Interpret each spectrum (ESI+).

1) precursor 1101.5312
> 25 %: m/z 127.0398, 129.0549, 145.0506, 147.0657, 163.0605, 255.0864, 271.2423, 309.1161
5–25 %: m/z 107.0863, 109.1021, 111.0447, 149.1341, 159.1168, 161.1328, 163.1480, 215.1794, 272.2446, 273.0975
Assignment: Tentatively C=CC(C)(CCC=C(C)CCC=C(C)CCC=C(C)COC1OC(COC2OC(C)C(O)C(O)C2O)C(O)C(O)C1OC1OC(CO)C(O)C(O)C1O)OC1OC(CO)C(OC2OC(CO)C(O)C(O)C2O)C(O)C1O or a related isomer (C50H84O26, [M+H]+). It comes off at 3.6 min.
Peaks:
- 107.0863 C8H11+
- 109.1021 C8H13+
- 111.0447 C6H7O2+
- 127.0398 C6H7O3+
- 129.0549 C6H9O3+
- 145.0506 C6H9O4+
- 147.0657 C6H11O4+
- 149.1341 C11H17+
- 159.1168 C12H15+
- 161.1328 C12H17+
- 163.0605 C6H11O5+
- 163.1480 C12H19+
- 215.1794 C16H23+
- 255.0864 C12H15O6+
- 271.2423 C20H31+
- 273.0975 C12H17O7+
Structure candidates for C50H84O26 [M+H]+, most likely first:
- C=CC(C)(CCC=C(C)CCC=C(C)CCC=C(C)COC1OC(COC2OC(C)C(O)C(O)C2O)C(O)C(O)C1OC1OC(CO)C(O)C(O)C1O)OC1OC(CO)C(O)C(O)C1OC1OC(CO)C(O)C(O)C1O: 20%
- Capsianoside III, C=CC(C)(CCC=C(C)CCC=C(C)CCC=C(C)COC1OC(CO)C(O)C(O)C1OC1OC(COC2OC(C)C(O)C(O)C2O)C(O)C(O)C1O)OC1OC(CO)C(O)C(O)C1OC1OC(CO)C(O)C(O)C1O: 17%
- C=CC(C)(CCC=C(C)CCC=C(C)CCC=C(C)COC1OC(COC2OC(C)C(O)C(O)C2O)C(O)C(O)C1OC1OC(CO)C(O)C(O)C1O)OC1OC(CO)C(OC2OC(CO)C(O)C(O)C2O)C(O)C1O: 5%
- C=CC(C)(CCC=C(C)CCC=C(C)C(O)CC=C(C)COC1OC(COC2OC(C)C(O)C(O)C2O)C(OC2OC(C)C(O)C(O)C2O)C(O)C1O)OC1OC(CO)C(O)C(O)C1OC1OC(CO)C(O)C(O)C1O: 4%
- not listed: 54%

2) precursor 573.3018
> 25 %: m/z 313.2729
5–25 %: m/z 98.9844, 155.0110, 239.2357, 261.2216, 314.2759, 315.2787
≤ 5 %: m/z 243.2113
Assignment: Probably LPI 16:0, C25H49O12P, as [M+H]+. It comes off at 5.6 min.
Peaks:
- 98.9844 H4O4P+
- 155.0110 C3H8O5P+
- 243.2113 C18H27+
- 261.2216 C18H29O+
- 313.2729 C19H37O3+

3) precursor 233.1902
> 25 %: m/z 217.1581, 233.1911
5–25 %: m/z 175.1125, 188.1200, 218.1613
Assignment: Ion C16H25O+, likely [M+H]+ of C16H24O; structure open. It comes off at 6.4 min.
Peaks:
- 175.1125 C12H15O+ (loss of C4H10)
- 217.1581 C15H21O+ (loss of CH4)
- 233.1911 C16H25O+ precursor

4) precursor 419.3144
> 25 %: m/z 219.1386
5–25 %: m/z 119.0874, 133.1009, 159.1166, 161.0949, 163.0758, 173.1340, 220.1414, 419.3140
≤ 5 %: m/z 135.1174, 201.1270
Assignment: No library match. Candidate ion formulas, none certain: C24H44NaO4+ (score 0.10, explains 82%). By mass alone: 173.1340 C13H17+. It comes off at 8.3 min.

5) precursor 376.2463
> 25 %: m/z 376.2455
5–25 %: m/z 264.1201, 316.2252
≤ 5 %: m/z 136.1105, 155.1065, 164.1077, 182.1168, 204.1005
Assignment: Ion C20H35NNaO4+, likely [M+Na]+ of C20H35NO4; structure open. It comes off at 6.7 min.
Peaks:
- 136.1105 C7H15NNa+
- 155.1065 C9H15O2+
- 164.1077 C10H14NO+
- 182.1168 C8H17NNaO2+
- 204.1005 C10H15NNaO2+
- 264.1201 C12H19NNaO4+
- 316.2252 C18H31NNaO2+ (loss of C2H4O2)
- 376.2455 C20H35NNaO4+ precursor

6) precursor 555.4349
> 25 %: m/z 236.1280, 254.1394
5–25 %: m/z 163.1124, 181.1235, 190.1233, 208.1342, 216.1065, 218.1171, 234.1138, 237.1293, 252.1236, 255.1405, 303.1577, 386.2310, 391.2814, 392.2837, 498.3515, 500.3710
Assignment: Best ion formula, uncertain: C31H59N2O6+. This ion alone may not settle the call. It comes off at 8.4 min.
Peaks:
- 163.1124 C11H15O+
- 181.1235 C11H17O2+
- 190.1233 C12H16NO+
- 208.1342 C12H18NO2+
- 218.1171 C13H16NO2+
- 234.1138 C13H16NO3+
- 236.1280 C13H18NO3+
- 252.1236 C13H18NO4+
- 254.1394 C13H20NO4+
- 303.1577 C13H23N2O6+
- 391.2814 C19H39N2O6+

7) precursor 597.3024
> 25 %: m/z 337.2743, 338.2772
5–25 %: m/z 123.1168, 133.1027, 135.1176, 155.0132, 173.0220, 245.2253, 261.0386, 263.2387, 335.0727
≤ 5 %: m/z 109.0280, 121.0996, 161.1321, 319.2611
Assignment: A weak lead: LPI 18:2, C27H49O12P, [M+H]+. It comes off at 5.4 min.
Peaks:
- 109.0280 C6H5O2+
- 123.1168 C9H15+
- 133.1027 C10H13+
- 135.1176 C10H15+
- 161.1321 C12H17+
- 173.0220 C3H10O6P+
- 263.2387 C18H31O+
- 335.0727 C9H20O11P+
- 337.2743 C21H37O3+

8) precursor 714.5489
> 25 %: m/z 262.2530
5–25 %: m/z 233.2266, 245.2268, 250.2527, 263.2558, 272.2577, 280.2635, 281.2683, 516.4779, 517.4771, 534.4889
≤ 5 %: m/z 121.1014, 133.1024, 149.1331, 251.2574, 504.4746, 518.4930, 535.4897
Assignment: A weak lead: HexCer 34:2;O3, C40H75NO9, [M+H]+. It comes off at 8.7 min.
Peaks:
- 233.2266 C17H29+
- 245.2268 C18H29+
- 250.2527 C17H32N+
- 262.2530 C18H32N+
- 272.2577 C16H34NO2+
- 280.2635 C18H34NO+
- 516.4779 C34H62NO2+
- 517.4771 C38H61+
- 534.4889 C34H64NO3+

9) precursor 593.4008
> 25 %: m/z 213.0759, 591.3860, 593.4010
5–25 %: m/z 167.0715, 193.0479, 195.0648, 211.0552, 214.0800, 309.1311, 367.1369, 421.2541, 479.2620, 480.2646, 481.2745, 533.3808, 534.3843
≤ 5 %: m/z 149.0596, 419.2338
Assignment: Composition C32H58NaO8+; not identified further. Class: Carboxylic acids and derivatives. It comes off at 8.7 min.
Peaks:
- 149.0596 C9H9O2+
- 167.0715 C9H11O3+
- 193.0479 C8H10NaO4+
- 213.0759 C10H13O5+
- 367.1369 C16H24NaO8+
- 479.2620 C24H40NaO8+
- 533.3808 C30H54NaO6+ (loss of C2H4O2)
- 593.4010 C32H58NaO8+ precursor

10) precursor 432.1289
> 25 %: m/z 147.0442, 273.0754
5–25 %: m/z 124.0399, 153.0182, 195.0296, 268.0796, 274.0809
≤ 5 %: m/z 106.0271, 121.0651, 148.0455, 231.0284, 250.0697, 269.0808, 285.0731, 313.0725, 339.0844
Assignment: Best ion formula, uncertain: C21H22NO9+. This scan alone may not settle the call. It comes off at 2.8 min.
Peaks:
- 124.0399 C6H6NO2+
- 147.0442 C9H7O2+
- 153.0182 C7H5O4+
- 195.0296 C9H7O5+
- 273.0754 C15H13O5+
- 313.0725 C17H13O6+

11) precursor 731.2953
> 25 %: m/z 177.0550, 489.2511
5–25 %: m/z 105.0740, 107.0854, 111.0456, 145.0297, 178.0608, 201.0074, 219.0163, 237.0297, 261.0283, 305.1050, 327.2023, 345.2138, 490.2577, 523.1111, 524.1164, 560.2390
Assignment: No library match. Candidate ion formulas, none certain: C41H44N2NaO9+ (score 0.16, explains 96%); C38H43N4O11+ (score 0.13, explains 96%). By mass alone: 111.0456 C6H7O2+. It comes off at 4.0 min.

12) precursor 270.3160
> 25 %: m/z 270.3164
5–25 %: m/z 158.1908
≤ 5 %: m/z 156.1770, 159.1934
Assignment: [M]+ of C18H40N, probably Dimethyldioctylammonium, CCCCCCCC[N+](C)(C)CCCCCCCC. It comes off at 5.4 min.
Peaks:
- 158.1908 C10H24N+
- 270.3164 C18H40N+ precursor
Structure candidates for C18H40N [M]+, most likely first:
- Dimethyldioctylammonium, CCCCCCCC[N+](C)(C)CCCCCCCC: 83%
- not listed: 17%

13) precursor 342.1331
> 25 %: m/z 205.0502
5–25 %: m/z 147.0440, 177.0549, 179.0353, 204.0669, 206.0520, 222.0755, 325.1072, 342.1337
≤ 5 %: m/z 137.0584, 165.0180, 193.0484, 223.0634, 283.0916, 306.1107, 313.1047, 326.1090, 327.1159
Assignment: [M+H]+ of C19H19NO5, probably O=C1CC(c2ccc(O)cc2)Oc2cc(O)c(C3CCCN3)c(O)c21. It comes off at 3.1 min.
Peaks:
- 147.0440 C9H7O2+
- 177.0549 C10H9O3+
- 179.0353 C9H7O4+
- 204.0669 C11H10NO3+
- 205.0502 C11H9O4+
- 222.0755 C11H12NO4+
- 325.1072 C19H17O5+ (loss of NH3)
- 342.1337 C19H20NO5+ precursor
Structure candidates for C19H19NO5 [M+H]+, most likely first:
- O=C1CC(c2ccc(O)cc2)Oc2cc(O)c(C3CCCN3)c(O)c21: 76%
- not listed: 24%

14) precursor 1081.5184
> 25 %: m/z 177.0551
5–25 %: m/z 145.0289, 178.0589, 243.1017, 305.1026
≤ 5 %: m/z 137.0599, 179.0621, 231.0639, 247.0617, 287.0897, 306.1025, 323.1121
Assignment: Best ion formula, uncertain: C54H81O22+. This ion alone may not settle the call. It comes off at 4.0 min.
Peaks:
- 145.0289 C9H5O2+
- 177.0551 C10H9O3+
- 243.1017 C15H15O3+
- 305.1026 C16H17O6+

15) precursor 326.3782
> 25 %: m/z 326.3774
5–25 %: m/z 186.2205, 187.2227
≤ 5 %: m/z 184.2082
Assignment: Composition C22H48N+; not identified further. This scan alone may not settle the call. It comes off at 6.5 min.

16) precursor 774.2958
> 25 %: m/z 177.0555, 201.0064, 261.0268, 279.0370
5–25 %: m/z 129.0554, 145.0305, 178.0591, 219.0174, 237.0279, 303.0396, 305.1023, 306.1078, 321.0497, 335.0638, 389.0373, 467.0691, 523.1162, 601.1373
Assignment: Best ion formula, uncertain: C38H48NO16+. It comes off at 4.0 min.
Peaks:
- 129.0554 C6H9O3+
- 177.0555 C10H9O3+
- 237.0279 C10H7NO6+•
- 261.0268 C9H9O9+
- 279.0370 C9H11O10+
- 305.1023 C16H17O6+
- 321.0497 C14H11NO8+•
- 335.0638 C12H15O11+
- 467.0691 C16H19O16+

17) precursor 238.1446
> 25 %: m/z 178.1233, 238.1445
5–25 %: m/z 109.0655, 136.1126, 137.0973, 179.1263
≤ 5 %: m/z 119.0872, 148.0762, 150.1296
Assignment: Ion C13H20NO3+, likely [M+H]+ of C13H19NO3; structure open. It comes off at 4.3 min.
Peaks:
- 109.0655 C7H9O+
- 136.1126 C9H14N+
- 137.0973 C9H13O+
- 148.0762 C9H10NO+ (loss of C4H10O2)
- 178.1233 C11H16NO+ (loss of C2H4O2)
- 238.1445 C13H20NO3+ precursor

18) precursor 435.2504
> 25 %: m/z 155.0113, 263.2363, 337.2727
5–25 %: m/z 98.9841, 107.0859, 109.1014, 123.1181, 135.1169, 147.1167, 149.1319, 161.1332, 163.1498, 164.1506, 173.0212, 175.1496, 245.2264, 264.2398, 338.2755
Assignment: A weak lead: LPA 18:2, C21H39O7P, [M+H]+. It comes off at 6.0 min.
Peaks:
- 98.9841 H4O4P+
- 107.0859 C8H11+
- 109.1014 C8H13+
- 123.1181 C9H15+
- 135.1169 C10H15+
- 147.1167 C11H15+
- 149.1319 C11H17+
- 155.0113 C3H8O5P+
- 161.1332 C12H17+
- 163.1498 C12H19+
- 173.0212 C3H10O6P+
- 175.1496 C13H19+
- 245.2264 C18H29+
- 263.2363 C18H31O+
- 337.2727 C21H37O3+ (loss of H3PO4)

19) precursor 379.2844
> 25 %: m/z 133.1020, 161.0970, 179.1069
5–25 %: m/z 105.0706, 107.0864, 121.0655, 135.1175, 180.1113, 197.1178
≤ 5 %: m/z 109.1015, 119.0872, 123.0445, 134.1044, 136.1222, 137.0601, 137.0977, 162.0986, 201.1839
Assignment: Ion C23H39O4+, likely [M+H]+ of C23H38O4; structure open. It comes off at 7.8 min.
Peaks:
- 105.0706 C8H9+
- 107.0864 C8H11+
- 121.0655 C8H9O+
- 133.1020 C10H13+
- 135.1175 C10H15+
- 161.0970 C11H13O+
- 179.1069 C11H15O2+
- 197.1178 C11H17O3+
Structure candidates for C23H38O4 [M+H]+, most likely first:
- CCCCCCCCCCCC(=O)OC1CC(C)(C)C2=CC(=O)OC2(C)C1 (in silico): 19%
- not listed: 81%

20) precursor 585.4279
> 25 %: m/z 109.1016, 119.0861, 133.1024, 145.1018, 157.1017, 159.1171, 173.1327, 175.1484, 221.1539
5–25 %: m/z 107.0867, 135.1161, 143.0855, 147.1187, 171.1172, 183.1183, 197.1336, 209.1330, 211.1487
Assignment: Ion C40H57O3+, likely [M+H]+ of C40H56O3; structure open. It comes off at 7.9 min.
Peaks:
- 107.0867 C8H11+
- 109.1016 C8H13+
- 119.0861 C9H11+
- 133.1024 C10H13+
- 135.1161 C10H15+
- 143.0855 C11H11+
- 145.1018 C11H13+
- 147.1187 C11H15+
- 157.1017 C12H13+
- 159.1171 C12H15+
- 171.1172 C13H15+
- 173.1327 C13H17+
- 175.1484 C13H19+
- 183.1183 C14H15+
- 197.1336 C15H17+
- 209.1330 C16H17+
- 211.1487 C16H19+
- 221.1539 C14H21O2+
Structure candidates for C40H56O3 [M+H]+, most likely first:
- Antheraxanthin, CC(C=CC=C(C)C=CC1=C(C)CC(O)CC1(C)C)=CC=CC=C(C)C=CC=C(C)C=CC12OC1(C)CC(O)CC2(C)C: 24%
- capsanthin, CC(C=CC=C(C)C=CC(=O)C1(C)CC(O)CC1(C)C)=CC=CC=C(C)C=CC=C(C)C=CC1=C(C)CC(O)CC1(C)C: 21%
- CC(=O)CCCC(C)(C)C(=O)C=CC(C)=CC=CC(C)=CC=CC=C(C)C=CC=C(C)C=CC12OC1(C)CCCC2(C)C: 4%
- not listed: 51%

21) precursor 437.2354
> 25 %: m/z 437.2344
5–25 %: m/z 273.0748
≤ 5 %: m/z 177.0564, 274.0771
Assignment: Composition C18H38NaO10+; not identified further. This ion alone may not settle the call. It comes off at 2.4 min.

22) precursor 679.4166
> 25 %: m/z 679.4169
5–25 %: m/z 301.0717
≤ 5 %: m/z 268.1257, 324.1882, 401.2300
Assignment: Best ion formula, uncertain: C39H60NaO8+. This scan alone may not settle the call. It comes off at 7.3 min.
Peaks:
- 268.1257 C21H16+•
- 401.2300 C22H34NaO5+
- 679.4169 C39H60NaO8+ precursor
Structure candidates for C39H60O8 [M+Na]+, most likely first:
- CC(C)(C)c1cc(CCC(=O)OCC(CO)(CO)COC(=O)CCc2cc(C(C)(C)C)c(O)c(C(C)(C)C)c2)cc(C(C)(C)C)c1O: 14%
- not listed: 86%

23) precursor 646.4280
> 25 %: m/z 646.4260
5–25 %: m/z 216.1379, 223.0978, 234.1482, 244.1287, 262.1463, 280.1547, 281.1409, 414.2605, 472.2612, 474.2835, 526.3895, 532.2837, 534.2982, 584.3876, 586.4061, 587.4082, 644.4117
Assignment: Ion C35H61NNaO8+, likely [M+Na]+ of C35H61NO8; structure open. This scan alone may not settle the call. It comes off at 8.3 min.
Peaks:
- 223.0978 C12H15O4+
- 262.1463 C15H20NO3+
- 281.1409 C15H21O5+
- 474.2835 C25H41NNaO6+
- 586.4061 C33H57NNaO6+ (loss of C2H4O2)
- 646.4260 C35H61NNaO8+ precursor

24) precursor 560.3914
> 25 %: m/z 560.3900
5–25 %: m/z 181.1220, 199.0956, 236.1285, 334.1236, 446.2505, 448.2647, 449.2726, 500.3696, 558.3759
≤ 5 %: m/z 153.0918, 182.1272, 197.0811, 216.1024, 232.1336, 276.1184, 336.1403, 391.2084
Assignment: Ion C31H55NNaO6+, likely [M+Na]+ of C31H55NO6; structure open. This scan alone may not settle the call. It comes off at 8.3 min.
Peaks:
- 153.0918 C9H13O2+
- 197.0811 C10H13O4+
- 199.0956 C8H16NaO4+
- 216.1024 C13H14NO2+
- 391.2084 C20H32NaO6+
- 446.2505 C23H37NNaO6+
- 500.3696 C29H51NNaO4+ (loss of C2H4O2)
- 560.3900 C31H55NNaO6+ precursor

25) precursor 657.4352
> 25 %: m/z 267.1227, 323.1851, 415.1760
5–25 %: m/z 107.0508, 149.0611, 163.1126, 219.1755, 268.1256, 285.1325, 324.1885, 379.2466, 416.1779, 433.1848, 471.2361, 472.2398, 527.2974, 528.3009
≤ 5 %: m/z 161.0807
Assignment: [M+H]+ of C39H60O8; best candidate, uncertain: CC(C)(C)c1cc(CCC(=O)OCC(CO)(CO)COC(=O)CCc2cc(C(C)(C)C)c(O)c(C(C)(C)C)c2)cc(C(C)(C)C)c1O. It comes off at 7.3 min.
Peaks:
- 107.0508 C7H7O+
- 149.0611 C9H9O2+
- 161.0807 C7H13O4+
- 163.1126 C11H15O+
- 219.1755 C15H23O+
- 267.1227 C14H19O5+
- 285.1325 C14H21O6+
- 323.1851 C18H27O5+
- 379.2466 C22H35O5+
- 415.1760 C23H27O7+
- 433.1848 C23H29O8+
- 471.2361 C27H35O7+
Structure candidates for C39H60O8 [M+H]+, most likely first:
- CC(C)(C)c1cc(CCC(=O)OCC(CO)(CO)COC(=O)CCc2cc(C(C)(C)C)c(O)c(C(C)(C)C)c2)cc(C(C)(C)C)c1O: 65%
- CC(C)(C)c1cc(CCC(=O)OCC(C)(COC(=O)CCc2cc(C(C)(C)C)c(O)c(C(C)(C)C)c2)C(O)O)cc(C(C)(C)C)c1O: 7%
- not listed: 28%

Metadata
Organism or sample type: Capsicum annuum
Acquired on: maXis
Sample metadata: material: dry fruit; method: maXis QTOF, C18, positive mode
Title: 3D Nightshade MaXis
